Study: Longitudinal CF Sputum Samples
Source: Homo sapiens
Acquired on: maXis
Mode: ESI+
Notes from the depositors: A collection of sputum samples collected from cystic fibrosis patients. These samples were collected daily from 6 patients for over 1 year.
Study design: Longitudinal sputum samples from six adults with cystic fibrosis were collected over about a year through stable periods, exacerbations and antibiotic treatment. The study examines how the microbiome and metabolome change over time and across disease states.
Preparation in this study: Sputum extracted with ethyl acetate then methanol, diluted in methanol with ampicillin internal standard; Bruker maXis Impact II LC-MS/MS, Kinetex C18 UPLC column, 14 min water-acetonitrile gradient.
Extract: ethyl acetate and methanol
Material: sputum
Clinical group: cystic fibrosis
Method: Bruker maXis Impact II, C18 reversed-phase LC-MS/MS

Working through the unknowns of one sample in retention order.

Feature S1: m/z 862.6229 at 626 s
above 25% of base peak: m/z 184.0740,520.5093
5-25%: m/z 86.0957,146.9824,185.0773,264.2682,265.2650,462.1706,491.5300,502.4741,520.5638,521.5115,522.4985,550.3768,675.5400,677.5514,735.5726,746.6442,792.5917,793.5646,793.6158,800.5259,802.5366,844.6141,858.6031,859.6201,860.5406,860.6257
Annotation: Neutral losses: H2O to 844.6141. By mass alone: 86.0957 C5H12N+.

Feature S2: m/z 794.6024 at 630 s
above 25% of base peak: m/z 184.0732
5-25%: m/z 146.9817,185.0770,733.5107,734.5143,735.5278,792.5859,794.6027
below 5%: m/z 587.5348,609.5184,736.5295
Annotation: Best ion formula, uncertain: C46H85NO7P+. Confidence 0.63.

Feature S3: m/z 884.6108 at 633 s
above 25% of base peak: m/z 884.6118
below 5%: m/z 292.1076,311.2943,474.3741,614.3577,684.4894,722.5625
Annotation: Tentatively the lipid PC 44:9 (C52H86NO8P, [M+H]+). A better scan would help confirm this. Confidence 0.65.
Peaks: 311.2943: C20H39O2+; 474.3741: C33H48NO+; 684.4894: C42H69O5P+•; 722.5625: C46H77NO3P+; 884.6118: C52H87NO8P+ (precursor)

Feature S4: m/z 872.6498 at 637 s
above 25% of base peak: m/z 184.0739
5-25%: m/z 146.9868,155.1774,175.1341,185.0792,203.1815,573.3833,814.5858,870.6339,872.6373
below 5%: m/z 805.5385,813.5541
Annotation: Best ion formula, uncertain: C52H91NO7P+. A better scan would help confirm this. Confidence 0.72.

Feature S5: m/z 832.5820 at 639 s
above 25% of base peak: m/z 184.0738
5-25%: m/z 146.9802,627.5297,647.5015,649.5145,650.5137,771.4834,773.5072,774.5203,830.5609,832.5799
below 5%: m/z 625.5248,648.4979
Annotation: Best ion formula, uncertain: C46H84NNaO8P+. Confidence 0.61.
Peaks: 627.5297: C39H72NaO4+; 773.5072: C43H75NaO8P+; 774.5203: C43H76NaO8P+•; 832.5799: C46H84NNaO8P+ (precursor)

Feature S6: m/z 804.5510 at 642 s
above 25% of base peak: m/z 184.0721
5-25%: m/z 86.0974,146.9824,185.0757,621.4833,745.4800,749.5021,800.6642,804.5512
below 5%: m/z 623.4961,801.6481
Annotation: The ion is C46H79NO8P+. A better scan would help confirm this. Confidence 0.96.
Peaks: 86.0974: C5H12N+; 621.4833: C34H70O7P+; 745.4800: C43H70O8P+; 804.5512: C46H79NO8P+ (precursor)

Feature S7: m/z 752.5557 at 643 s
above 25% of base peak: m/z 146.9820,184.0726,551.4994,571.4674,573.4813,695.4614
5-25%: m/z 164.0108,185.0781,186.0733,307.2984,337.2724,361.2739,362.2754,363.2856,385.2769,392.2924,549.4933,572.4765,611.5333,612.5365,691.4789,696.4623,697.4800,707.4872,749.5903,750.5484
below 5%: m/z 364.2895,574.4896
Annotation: The ion is C43H79NO7P+. A better scan would help confirm this.

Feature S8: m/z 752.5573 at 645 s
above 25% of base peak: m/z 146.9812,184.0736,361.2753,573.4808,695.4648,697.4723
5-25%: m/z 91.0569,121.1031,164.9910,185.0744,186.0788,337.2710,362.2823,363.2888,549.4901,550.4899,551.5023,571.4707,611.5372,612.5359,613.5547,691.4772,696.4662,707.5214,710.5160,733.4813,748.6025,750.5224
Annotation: The ion is C43H79NO7P+. A better scan would help confirm this. Confidence 0.92.
Peaks: 361.2753: C23H37O3+; 362.2823: C19H41NO3P+; 363.2888: C23H39O3+; 551.5023: C35H67O4+; 571.4707: C37H63O4+; 611.5372: C41H71O3+; 612.5359: C40H70NO3+; 613.5547: C41H73O3+

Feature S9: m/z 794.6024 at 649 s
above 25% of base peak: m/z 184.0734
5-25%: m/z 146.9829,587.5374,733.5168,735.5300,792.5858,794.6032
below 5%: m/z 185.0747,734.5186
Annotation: Best ion formula, uncertain: C46H85NO7P+. Confidence 0.63.
Peaks: 587.5374: C39H71O3+; 735.5300: C43H76O7P+; 794.6032: C46H85NO7P+ (precursor)

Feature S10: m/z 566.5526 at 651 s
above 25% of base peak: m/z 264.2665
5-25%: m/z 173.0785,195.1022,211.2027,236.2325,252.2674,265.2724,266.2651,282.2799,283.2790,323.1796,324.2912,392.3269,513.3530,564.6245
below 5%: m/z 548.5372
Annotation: Best ion formula, uncertain: C36H72NO3+. A better scan would help confirm this.

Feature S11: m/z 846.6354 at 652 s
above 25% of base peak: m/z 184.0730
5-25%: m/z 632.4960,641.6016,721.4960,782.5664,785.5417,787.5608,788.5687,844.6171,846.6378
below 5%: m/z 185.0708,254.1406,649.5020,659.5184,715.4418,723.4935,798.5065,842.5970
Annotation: Tentatively the lipid PC O-42:7 (C50H88NO7P, [M+H]+). A better scan would help confirm this. Confidence 0.69.
Peaks: 659.5184: C41H72O4P+; 787.5608: C47H80O7P+; 846.6378: C50H89NO7P+ (precursor)

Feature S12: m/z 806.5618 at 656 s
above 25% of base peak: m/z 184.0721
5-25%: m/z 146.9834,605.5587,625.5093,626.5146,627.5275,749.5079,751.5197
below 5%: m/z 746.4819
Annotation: Best ion formula, uncertain: C44H82NNaO8P+. A better scan would help confirm this.

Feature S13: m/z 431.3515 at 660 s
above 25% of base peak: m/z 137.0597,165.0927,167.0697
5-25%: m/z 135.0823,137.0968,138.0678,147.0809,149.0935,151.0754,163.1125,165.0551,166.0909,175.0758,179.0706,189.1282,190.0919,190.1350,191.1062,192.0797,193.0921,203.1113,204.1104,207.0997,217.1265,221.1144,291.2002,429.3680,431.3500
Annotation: Best ion formula, uncertain: C28H47O3+. Confidence 0.72.
Peaks: 137.0597: C8H9O2+; 137.0968: C9H13O+; 138.0678: C8H10O2+•; 147.0809: C10H11O+; 151.0754: C9H11O2+; 163.1125: C11H15O+; 165.0551: C9H9O3+; 167.0697: C9H11O3+; 175.0758: C11H11O2+; 179.0706: C10H11O3+; 189.1282: C13H17O+; 191.1062: C12H15O2+; 431.3500: C28H47O3+ (precursor)
Chance of each structure for C28H46O3 [M+H]+: CC1=C(C)C2=C(CCC(C)(CCCC(C)CCCC(C)CCCC(C)C)O2)C(=O)C1=O 11%; CC(=CCC1=C(O)C(C)=C(C)C(=O)C1=O)CCCC(C)CCCC(C)CCCC(C)C 6%; Cc1c(O)cc2c(c1C)OC(C)(CCCC(C)CCCC(C)CCCC(C)C)CC2=O 5%; Cc1c(O)cc2c(c1C=O)OC(C)(CCCC(C)CCCC(C)CCCC(C)C)CC2 3%; other 75%

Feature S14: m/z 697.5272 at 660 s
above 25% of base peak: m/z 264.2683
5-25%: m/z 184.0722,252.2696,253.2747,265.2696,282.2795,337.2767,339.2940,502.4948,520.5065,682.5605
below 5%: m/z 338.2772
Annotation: Best ion formula, uncertain: C39H74N2O6P+. A better scan would help confirm this. Confidence 0.67.
Peaks: 252.2696: C17H34N+; 264.2683: C18H34N+; 282.2795: C18H36NO+; 520.5065: C34H66NO2+

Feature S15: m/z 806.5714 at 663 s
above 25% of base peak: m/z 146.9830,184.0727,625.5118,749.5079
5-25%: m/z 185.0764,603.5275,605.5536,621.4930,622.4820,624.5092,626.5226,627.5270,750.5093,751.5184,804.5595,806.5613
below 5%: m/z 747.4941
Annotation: Tentatively the lipid PC 38:6 (C46H80NO8P, [M+H]+). Confidence 0.60.
Peaks: 747.4941: C43H72O8P+; 750.5093: C42H73NO8P+; 751.5184: C42H74NO8P+•

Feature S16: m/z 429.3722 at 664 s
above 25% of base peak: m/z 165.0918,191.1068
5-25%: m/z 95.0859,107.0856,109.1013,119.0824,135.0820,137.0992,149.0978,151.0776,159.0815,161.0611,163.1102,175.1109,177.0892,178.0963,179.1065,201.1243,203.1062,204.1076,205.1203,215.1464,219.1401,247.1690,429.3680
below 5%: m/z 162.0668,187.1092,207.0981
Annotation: The ion is C29H49O2+. A better scan would help confirm this. Confidence 0.94.
Peaks: 95.0859: C7H11+; 107.0856: C8H11+; 109.1013: C8H13+; 165.0918: C10H13O2+; 175.1109: C12H15O+; 179.1065: C11H15O2+; 191.1068: C12H15O2+; 203.1062: C13H15O2+; 247.1690: C16H23O2+; 429.3680: C29H49O2+ (precursor)

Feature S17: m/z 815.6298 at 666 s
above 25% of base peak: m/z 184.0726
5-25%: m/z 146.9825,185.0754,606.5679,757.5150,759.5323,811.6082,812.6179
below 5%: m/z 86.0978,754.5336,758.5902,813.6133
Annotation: Tentatively the lipid PC 38:2 (C46H88NO8P, [M+H]+). The selected precursor is its M+1 isotope peak. Confidence 0.59.

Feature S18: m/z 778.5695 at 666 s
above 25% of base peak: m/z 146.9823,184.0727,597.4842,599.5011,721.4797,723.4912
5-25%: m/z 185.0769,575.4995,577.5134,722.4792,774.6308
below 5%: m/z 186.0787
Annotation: Likely formula C45H80NO7P ([M+H]+, ion C45H81NO7P+). Likely class: Glycerophospholipids. A better scan would help confirm this. Confidence 0.75.
Peaks: 597.4842: C32H70O7P+; 599.5011: C39H67O4+

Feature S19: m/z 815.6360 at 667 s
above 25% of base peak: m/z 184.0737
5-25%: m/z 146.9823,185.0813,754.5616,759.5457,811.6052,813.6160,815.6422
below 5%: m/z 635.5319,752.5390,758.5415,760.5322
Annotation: Likely the lipid PC 38:2 (C46H88NO8P, [M+H]+). The selected precursor is its M+1 isotope peak. Confidence 0.75.
